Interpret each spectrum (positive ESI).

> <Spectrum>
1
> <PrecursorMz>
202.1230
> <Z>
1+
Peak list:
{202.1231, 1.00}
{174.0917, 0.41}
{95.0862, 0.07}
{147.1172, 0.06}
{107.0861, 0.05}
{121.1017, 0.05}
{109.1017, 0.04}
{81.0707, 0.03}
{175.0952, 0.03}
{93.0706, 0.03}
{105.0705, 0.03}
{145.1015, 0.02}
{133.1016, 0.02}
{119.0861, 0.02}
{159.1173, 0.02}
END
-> Likely formula C13H15NO ([M+H]+, ion C13H16NO+). Likely class: Quinolines and derivatives. Confidence 0.84. Elutes at 17.0 min.
Peak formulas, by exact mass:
202.1231: precursor
174.0917: C11H12NO+ (C2H4 lost)
159.1173: C12H15+ (HNCO lost)
147.1172: C11H15+ (C2HNO lost)
145.1015: C11H13+ (C2H3NO lost)
133.1016: C10H13+ (C3H3NO lost)
121.1017: C9H13+ (C4H3NO lost)
119.0861: C9H11+ (C4H5NO lost)
109.1017: C8H13+ (C5H3NO lost)
107.0861: C8H11+ (C5H5NO lost)
105.0705: C8H9+ (C5H7NO lost)
95.0862: C7H11+
93.0706: C7H9+
81.0707: C6H9+
Structure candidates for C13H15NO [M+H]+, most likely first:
6-ethoxy-2,4-dimethylquinoline, CCOc1ccc2nc(C)cc(C)c2c1 0.45
not listed 0.55

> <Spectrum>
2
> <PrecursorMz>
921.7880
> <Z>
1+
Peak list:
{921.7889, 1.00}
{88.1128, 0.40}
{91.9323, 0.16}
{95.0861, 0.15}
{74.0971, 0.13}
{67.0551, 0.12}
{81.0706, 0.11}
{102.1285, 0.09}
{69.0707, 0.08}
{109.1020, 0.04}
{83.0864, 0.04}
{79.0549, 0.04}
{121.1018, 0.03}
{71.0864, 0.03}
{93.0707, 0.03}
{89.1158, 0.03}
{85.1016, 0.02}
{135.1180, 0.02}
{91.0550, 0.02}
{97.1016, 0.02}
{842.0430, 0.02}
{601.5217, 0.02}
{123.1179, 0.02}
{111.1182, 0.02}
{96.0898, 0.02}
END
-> Tentatively the lipid HexCer 49:4;O2 (C55H101NO8, [M+NH4]+). This scan alone may not settle the call. Confidence 0.67. Elutes at 17.0 min.
Peak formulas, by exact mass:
921.7889: precursor
135.1180: C10H15+
123.1179: C9H15+
121.1018: C9H13+
111.1182: C8H15+
109.1020: C8H13+
102.1285: C6H16N+
97.1016: C7H13+
95.0861: C7H11+
93.0707: C7H9+
91.0550: C7H7+
88.1128: C5H14N+
85.1016: C6H13+
83.0864: C6H11+
81.0706: C6H9+
79.0549: C6H7+
74.0971: C4H12N+
71.0864: C5H11+
69.0707: C5H9+
67.0551: C5H7+

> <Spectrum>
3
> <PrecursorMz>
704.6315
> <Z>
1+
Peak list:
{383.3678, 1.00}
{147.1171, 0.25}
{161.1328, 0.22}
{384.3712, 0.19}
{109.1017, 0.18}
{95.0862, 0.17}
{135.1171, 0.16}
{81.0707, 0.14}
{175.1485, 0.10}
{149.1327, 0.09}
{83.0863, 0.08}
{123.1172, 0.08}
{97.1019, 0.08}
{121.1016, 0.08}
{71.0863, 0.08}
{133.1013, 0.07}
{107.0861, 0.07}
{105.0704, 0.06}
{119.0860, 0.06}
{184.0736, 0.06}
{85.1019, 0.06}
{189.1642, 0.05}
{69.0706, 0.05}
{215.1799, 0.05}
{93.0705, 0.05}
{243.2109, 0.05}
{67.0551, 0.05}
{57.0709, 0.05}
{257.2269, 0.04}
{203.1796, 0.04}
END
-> Likely formula C48H78O2 ([M+NH4]+, ion C48H82NO2+). Confidence 0.99. Elutes at 16.9 min.
Peak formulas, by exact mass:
383.3678: C28H47+
257.2269: C19H29+
243.2109: C18H27+
215.1799: C16H23+
203.1796: C15H23+
189.1642: C14H21+
175.1485: C13H19+
161.1328: C12H17+
149.1327: C11H17+
147.1171: C11H15+
135.1171: C10H15+
133.1013: C10H13+
123.1172: C9H15+
121.1016: C9H13+
119.0860: C9H11+
109.1017: C8H13+
107.0861: C8H11+
105.0704: C8H9+
97.1019: C7H13+
95.0862: C7H11+
93.0705: C7H9+
85.1019: C6H13+
83.0863: C6H11+
81.0707: C6H9+
71.0863: C5H11+
69.0706: C5H9+
67.0551: C5H7+
57.0709: C4H9+
Structure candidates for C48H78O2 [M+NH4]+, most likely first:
CCCCCC=CCC=CCC=CCCCCCCC(=O)OC1CCC2(C)C(=CCC3C2CCC2(C)C(C(C)C=CC(C)C(C)C)CCC32)C1 0.11
CCC=CCC=CCC=CCC=CCCCCCC(=O)OC1CCC2(C)C(=CCC3C2CCC2(C)C(C(C)CCC(CC)C(C)C)CCC32)C1 0.04
not listed 0.85

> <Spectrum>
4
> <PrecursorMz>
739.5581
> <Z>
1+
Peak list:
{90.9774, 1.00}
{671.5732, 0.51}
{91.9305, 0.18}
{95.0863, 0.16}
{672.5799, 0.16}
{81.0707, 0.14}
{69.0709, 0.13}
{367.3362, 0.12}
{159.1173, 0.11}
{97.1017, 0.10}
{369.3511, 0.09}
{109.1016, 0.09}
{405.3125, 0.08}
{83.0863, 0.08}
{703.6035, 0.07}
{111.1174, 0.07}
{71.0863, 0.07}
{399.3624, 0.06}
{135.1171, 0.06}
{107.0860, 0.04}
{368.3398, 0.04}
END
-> Small ions: 111.1174 C8H15+, 109.1016 C8H13+, 97.1017 C7H13+, 95.0863 C7H11+, 83.0863 C6H11+, 81.0707 C6H9+, 71.0863 C5H11+, 69.0709 C5H9+. No confident formula. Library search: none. Elutes at 17.0 min.

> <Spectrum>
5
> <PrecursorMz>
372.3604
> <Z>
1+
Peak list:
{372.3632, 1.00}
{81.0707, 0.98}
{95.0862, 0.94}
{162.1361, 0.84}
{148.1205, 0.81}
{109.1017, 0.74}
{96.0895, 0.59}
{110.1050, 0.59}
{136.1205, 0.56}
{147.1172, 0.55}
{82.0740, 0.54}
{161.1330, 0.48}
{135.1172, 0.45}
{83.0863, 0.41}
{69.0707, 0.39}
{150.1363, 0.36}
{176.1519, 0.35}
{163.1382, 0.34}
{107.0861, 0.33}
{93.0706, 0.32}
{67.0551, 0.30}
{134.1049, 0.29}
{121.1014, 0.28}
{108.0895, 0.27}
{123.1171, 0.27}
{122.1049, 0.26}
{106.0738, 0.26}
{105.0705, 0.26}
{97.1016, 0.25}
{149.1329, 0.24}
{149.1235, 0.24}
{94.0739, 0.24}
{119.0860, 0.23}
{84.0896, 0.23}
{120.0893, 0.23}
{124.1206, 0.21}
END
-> Small ions: 119.0860 C9H11+, 109.1017 C8H13+, 107.0861 C8H11+, 105.0705 C8H9+, 97.1016 C7H13+, 95.0862 C7H11+, 93.0706 C7H9+, 83.0863 C6H11+, 81.0707 C6H9+, 69.0707 C5H9+, 67.0551 C5H7+. No confident formula. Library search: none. Elutes at 17.0 min.

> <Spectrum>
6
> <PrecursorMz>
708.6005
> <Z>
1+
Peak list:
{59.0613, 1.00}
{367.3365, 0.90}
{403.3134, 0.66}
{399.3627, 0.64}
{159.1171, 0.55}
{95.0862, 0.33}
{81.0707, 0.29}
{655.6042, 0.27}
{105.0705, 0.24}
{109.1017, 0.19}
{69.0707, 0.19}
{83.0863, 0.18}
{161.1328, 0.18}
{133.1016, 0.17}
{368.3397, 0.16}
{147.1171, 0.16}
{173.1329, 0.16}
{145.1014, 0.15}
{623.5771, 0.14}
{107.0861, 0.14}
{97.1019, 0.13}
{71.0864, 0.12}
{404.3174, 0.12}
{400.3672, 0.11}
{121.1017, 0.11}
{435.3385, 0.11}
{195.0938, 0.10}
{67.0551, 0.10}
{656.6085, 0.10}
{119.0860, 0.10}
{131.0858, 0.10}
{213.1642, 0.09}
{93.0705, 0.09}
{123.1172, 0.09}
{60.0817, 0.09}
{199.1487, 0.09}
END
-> Tentative composition C44H83ClNO3+. Confidence 0.86. Elutes at 17.0 min.
Peak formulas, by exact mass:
435.3385: C28H48ClO+
367.3365: C27H43+
213.1642: C16H21+
199.1487: C15H19+
195.0938: C12H16Cl+
173.1329: C13H17+
161.1328: C12H17+
159.1171: C12H15+
147.1171: C11H15+
145.1014: C11H13+
133.1016: C10H13+
131.0858: C10H11+
123.1172: C9H15+
121.1017: C9H13+
119.0860: C9H11+
109.1017: C8H13+
107.0861: C8H11+
105.0705: C8H9+
97.1019: C7H13+
95.0862: C7H11+
93.0705: C7H9+
83.0863: C6H11+
81.0707: C6H9+
71.0864: C5H11+
69.0707: C5H9+
67.0551: C5H7+

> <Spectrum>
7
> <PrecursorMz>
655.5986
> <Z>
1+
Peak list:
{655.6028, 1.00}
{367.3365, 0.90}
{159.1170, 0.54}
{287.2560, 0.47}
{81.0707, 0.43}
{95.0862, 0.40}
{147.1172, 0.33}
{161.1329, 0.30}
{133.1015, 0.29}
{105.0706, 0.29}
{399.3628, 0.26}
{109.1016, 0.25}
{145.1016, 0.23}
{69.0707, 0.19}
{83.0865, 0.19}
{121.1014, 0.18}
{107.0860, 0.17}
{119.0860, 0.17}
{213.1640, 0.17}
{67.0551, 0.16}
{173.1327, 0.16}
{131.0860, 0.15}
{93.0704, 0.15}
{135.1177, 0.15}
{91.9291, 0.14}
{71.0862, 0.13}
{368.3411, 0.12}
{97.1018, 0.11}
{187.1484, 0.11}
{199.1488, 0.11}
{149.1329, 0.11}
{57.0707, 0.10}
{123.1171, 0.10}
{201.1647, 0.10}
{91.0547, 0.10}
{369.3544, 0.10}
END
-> Likely formula C44H78O3 ([M+H]+, ion C44H79O3+). Likely class: Steroids and steroid derivatives. Confidence 0.88. Elutes at 17.0 min.
Peak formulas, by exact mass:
655.6028: precursor
399.3628: C28H47O+
369.3544: C27H45+
367.3365: C27H43+
213.1640: C16H21+
201.1647: C15H21+
199.1488: C15H19+
187.1484: C14H19+
173.1327: C13H17+
161.1329: C12H17+
159.1170: C12H15+
149.1329: C11H17+
147.1172: C11H15+
145.1016: C11H13+
135.1177: C10H15+
133.1015: C10H13+
131.0860: C10H11+
123.1171: C9H15+
121.1014: C9H13+
119.0860: C9H11+
109.1016: C8H13+
107.0860: C8H11+
105.0706: C8H9+
97.1018: C7H13+
95.0862: C7H11+
93.0704: C7H9+
91.0547: C7H7+
83.0865: C6H11+
81.0707: C6H9+
71.0862: C5H11+
69.0707: C5H9+
67.0551: C5H7+
57.0707: C4H9+

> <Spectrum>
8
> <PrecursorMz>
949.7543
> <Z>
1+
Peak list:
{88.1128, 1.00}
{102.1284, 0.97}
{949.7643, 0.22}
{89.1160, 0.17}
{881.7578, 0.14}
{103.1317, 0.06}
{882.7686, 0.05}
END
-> Tentative composition C59H106KO6+. Another ion of the same compound would help confirm this. Some main peaks are unassigned, so the spectrum may be mixed. Elutes at 16.9 min.

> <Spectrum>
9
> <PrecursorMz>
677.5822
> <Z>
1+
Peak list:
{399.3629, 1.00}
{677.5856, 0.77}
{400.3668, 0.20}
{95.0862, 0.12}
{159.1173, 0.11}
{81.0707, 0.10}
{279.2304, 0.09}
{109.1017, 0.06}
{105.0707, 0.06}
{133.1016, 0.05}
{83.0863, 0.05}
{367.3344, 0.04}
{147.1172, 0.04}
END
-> Tentative composition C44H78NaO3+. Confidence 0.64. Elutes at 17.0 min.
Peak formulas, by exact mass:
677.5856: precursor
279.2304: C16H32NaO2+
159.1173: C12H15+
147.1172: C11H15+
133.1016: C10H13+
109.1017: C8H13+
105.0707: C8H9+
95.0862: C7H11+
83.0863: C6H11+
81.0707: C6H9+

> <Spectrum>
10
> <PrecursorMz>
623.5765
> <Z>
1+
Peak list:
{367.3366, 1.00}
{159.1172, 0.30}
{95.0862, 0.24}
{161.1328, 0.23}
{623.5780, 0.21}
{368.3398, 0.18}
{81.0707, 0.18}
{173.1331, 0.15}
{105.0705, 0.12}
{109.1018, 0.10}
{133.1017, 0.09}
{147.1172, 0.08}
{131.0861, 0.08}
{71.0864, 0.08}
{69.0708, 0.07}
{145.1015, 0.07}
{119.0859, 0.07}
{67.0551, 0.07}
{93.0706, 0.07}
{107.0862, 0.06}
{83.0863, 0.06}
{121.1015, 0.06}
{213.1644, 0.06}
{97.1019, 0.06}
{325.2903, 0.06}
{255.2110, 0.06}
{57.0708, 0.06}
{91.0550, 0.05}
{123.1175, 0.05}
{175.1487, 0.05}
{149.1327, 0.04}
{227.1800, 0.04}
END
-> Tentative composition C43H75O2+. Likely class: Steroids and steroid derivatives. Confidence 0.76. Elutes at 17.0 min.
Peak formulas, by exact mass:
623.5780: precursor
367.3366: C27H43+
325.2903: C24H37+
255.2110: C19H27+
227.1800: C17H23+
213.1644: C16H21+
175.1487: C13H19+
173.1331: C13H17+
161.1328: C12H17+
159.1172: C12H15+
149.1327: C11H17+
147.1172: C11H15+
145.1015: C11H13+
133.1017: C10H13+
131.0861: C10H11+
123.1175: C9H15+
121.1015: C9H13+
119.0859: C9H11+
109.1018: C8H13+
107.0862: C8H11+
105.0705: C8H9+
97.1019: C7H13+
95.0862: C7H11+
93.0706: C7H9+
91.0550: C7H7+
83.0863: C6H11+
81.0707: C6H9+
71.0864: C5H11+
69.0708: C5H9+
67.0551: C5H7+
57.0708: C4H9+
Structure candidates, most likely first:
CCCCCCCCCCCCCCCC(=O)OC1CCC2(C)C(=CC=C3C2CCC2(C)C3CCC2C(C)CCCC(C)C)C1 as [M+H]+ 0.17
CCCCCCCCCCCCCCCC(=O)OC1CCC2(C)C3CCC4(C)C(C(C)CCCC(C)C)CCC4C3CC3OC32C1 as [M+H-H2O]+ 0.04
not listed 0.79

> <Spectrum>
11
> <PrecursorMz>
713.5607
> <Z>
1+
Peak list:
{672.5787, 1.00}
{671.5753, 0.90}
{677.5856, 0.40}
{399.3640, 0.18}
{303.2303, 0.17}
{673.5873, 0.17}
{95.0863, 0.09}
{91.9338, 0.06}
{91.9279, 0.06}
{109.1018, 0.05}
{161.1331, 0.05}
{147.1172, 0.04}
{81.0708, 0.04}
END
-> The ion is C47H78KO2+. Another ion of the same compound would help confirm this. Elutes at 17.0 min.

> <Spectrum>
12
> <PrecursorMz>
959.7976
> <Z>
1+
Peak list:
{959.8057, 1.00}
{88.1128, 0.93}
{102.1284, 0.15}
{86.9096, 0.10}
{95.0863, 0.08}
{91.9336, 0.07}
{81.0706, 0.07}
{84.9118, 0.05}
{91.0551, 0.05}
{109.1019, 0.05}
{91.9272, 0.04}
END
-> The ion is C61H108NaO6+. Another ion of the same compound would help confirm this. Some main peaks are unassigned, so the spectrum may be mixed. Elutes at 17.0 min.

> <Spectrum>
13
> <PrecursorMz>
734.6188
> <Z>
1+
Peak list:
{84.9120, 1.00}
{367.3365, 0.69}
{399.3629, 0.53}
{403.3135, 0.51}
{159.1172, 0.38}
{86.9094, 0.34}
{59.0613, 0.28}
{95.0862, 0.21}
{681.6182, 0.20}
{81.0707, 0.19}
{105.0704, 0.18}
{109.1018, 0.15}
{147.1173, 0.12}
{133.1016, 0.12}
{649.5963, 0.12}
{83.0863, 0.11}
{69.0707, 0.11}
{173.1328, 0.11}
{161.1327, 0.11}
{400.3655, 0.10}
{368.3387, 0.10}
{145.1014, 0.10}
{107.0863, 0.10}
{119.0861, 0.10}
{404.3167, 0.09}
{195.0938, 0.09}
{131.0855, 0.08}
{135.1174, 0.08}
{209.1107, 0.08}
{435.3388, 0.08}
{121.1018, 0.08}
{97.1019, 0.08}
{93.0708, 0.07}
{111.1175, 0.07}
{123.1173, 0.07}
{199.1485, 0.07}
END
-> Small ions: 135.1174 C10H15+, 133.1016 C10H13+, 123.1173 C9H15+, 121.1018 C9H13+, 119.0861 C9H11+, 111.1175 C8H15+, 109.1018 C8H13+, 107.0863 C8H11+, 105.0704 C8H9+, 97.1019 C7H13+, 95.0862 C7H11+, 93.0708 C7H9+, 83.0863 C6H11+, 81.0707 C6H9+, 69.0707 C5H9+, 59.0613 C2H7N2+. No confident formula. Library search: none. Elutes at 17.0 min.

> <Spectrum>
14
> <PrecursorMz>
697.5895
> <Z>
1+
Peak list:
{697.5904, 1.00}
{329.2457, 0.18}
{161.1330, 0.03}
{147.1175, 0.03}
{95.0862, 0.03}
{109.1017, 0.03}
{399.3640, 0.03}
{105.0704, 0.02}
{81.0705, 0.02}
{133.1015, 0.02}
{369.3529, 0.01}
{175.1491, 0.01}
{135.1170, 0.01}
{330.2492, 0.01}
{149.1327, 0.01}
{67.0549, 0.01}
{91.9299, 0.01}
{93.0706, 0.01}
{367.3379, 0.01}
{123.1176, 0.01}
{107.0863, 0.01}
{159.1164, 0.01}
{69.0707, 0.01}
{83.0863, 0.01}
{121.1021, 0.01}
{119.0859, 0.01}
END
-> Tentatively the lipid CE 20:3 (C47H78O2, [M+Na]+). Confidence 0.54. Elutes at 17.0 min.
Peak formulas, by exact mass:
697.5904: precursor
329.2457: C20H34NaO2+
175.1491: C13H19+
161.1330: C12H17+
149.1327: C11H17+
147.1175: C11H15+
135.1170: C10H15+
133.1015: C10H13+
123.1176: C9H15+
121.1021: C9H13+
119.0859: C9H11+
109.1017: C8H13+
107.0863: C8H11+
105.0704: C8H9+
95.0862: C7H11+
93.0706: C7H9+
83.0863: C6H11+
81.0705: C6H9+
69.0707: C5H9+
67.0549: C5H7+

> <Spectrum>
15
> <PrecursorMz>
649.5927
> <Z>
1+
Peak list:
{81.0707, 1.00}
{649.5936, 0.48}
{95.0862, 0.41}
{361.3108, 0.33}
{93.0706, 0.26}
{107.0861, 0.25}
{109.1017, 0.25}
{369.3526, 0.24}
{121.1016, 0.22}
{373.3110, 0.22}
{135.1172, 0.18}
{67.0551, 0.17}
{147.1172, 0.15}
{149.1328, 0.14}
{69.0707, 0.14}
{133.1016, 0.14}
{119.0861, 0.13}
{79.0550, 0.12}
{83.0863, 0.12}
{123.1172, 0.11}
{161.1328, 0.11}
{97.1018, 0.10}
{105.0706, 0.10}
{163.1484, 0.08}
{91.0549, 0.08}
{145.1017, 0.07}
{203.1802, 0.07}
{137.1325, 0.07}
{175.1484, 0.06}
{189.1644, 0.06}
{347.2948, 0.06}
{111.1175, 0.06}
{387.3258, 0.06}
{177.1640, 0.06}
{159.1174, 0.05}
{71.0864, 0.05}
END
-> Tentatively the lipid CE 18:2 (C45H76O2, [M+H]+). Confidence 0.54. Elutes at 16.9 min.
Peak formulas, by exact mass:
649.5936: precursor
387.3258: C26H43O2+
373.3110: C25H41O2+
369.3526: C27H45+
361.3108: C24H41O2+
347.2948: C23H39O2+
203.1802: C15H23+
189.1644: C14H21+
177.1640: C13H21+
175.1484: C13H19+
163.1484: C12H19+
161.1328: C12H17+
159.1174: C12H15+
149.1328: C11H17+
147.1172: C11H15+
145.1017: C11H13+
137.1325: C10H17+
135.1172: C10H15+
133.1016: C10H13+
123.1172: C9H15+
121.1016: C9H13+
119.0861: C9H11+
111.1175: C8H15+
109.1017: C8H13+
107.0861: C8H11+
105.0706: C8H9+
97.1018: C7H13+
95.0862: C7H11+
93.0706: C7H9+
91.0549: C7H7+
83.0863: C6H11+
81.0707: C6H9+
79.0550: C6H7+
71.0864: C5H11+
69.0707: C5H9+
67.0551: C5H7+

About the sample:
Sample origin: Homo sapiens
Mass spectrometer: Q-Exactive
Preparation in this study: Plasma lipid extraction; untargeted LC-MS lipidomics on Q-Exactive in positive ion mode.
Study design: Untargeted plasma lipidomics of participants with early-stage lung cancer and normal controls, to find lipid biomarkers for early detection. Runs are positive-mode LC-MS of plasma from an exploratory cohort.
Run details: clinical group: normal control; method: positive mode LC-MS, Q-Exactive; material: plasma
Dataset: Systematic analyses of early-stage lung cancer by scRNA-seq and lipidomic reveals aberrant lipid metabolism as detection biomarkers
